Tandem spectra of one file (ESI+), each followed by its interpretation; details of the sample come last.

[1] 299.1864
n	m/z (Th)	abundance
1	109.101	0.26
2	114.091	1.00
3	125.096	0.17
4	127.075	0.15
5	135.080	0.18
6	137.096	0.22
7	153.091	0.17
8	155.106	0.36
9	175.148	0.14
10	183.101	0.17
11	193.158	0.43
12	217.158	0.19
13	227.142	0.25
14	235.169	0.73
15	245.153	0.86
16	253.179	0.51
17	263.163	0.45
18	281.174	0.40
The ion is C16H27O5+. It comes off at 388 s.
Fragment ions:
109.101 = C8H13+
125.096 = C8H13O+
127.075 = C7H11O2+
135.080 = C9H11O+
137.096 = C9H13O+
153.091 = C9H13O2+
155.106 = C9H15O2+
175.148 = C13H19+
183.101 = C10H15O3+
193.158 = C13H21O+
217.158 = C15H21O+
227.142 = C16H19O+
235.169 = C15H23O2+
245.153 = C16H21O2+
253.179 = C15H25O3+
263.163 = C16H23O3+
281.174 = C16H25O4+

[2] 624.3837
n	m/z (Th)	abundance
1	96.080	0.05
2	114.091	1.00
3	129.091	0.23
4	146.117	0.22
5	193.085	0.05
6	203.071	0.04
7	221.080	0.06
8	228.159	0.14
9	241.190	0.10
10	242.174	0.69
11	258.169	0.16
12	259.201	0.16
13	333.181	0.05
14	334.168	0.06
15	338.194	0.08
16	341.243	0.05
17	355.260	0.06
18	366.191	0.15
Small ions: 146.117 C7H16NO2+, 129.091 C7H13O2+, 114.091 C6H12NO+. Candidate ion formulas, none certain: C32H54N3O9+, score 0.40. It comes off at 386 s.

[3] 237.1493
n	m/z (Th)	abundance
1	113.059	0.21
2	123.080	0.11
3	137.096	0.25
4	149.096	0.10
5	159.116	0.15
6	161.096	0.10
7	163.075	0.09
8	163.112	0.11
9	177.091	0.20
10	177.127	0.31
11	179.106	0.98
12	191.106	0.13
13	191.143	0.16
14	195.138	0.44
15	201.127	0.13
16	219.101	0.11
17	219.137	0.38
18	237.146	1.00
Tentative composition C14H21O3+. It comes off at 388 s.
Fragment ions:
113.059 = C6H9O2+
123.080 = C8H11O+
137.096 = C9H13O+
149.096 = C10H13O+
159.116 = C12H15+
161.096 = C11H13O+
163.075 = C10H11O2+
163.112 = C11H15O+
177.091 = C11H13O2+
177.127 = C12H17O+
179.106 = C11H15O2+
191.106 = C12H15O2+
191.143 = C13H19O+
195.138 = C12H19O2+
201.127 = C14H17O+
219.137 = C14H19O2+
237.146 = precursor

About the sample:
Source given for the study: environmental samples
Instrument: Q Exactive
Study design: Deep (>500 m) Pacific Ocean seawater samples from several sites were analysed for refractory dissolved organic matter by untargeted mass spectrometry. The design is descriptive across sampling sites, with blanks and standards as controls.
Material: deep seawater dissolved organic matter
Setting: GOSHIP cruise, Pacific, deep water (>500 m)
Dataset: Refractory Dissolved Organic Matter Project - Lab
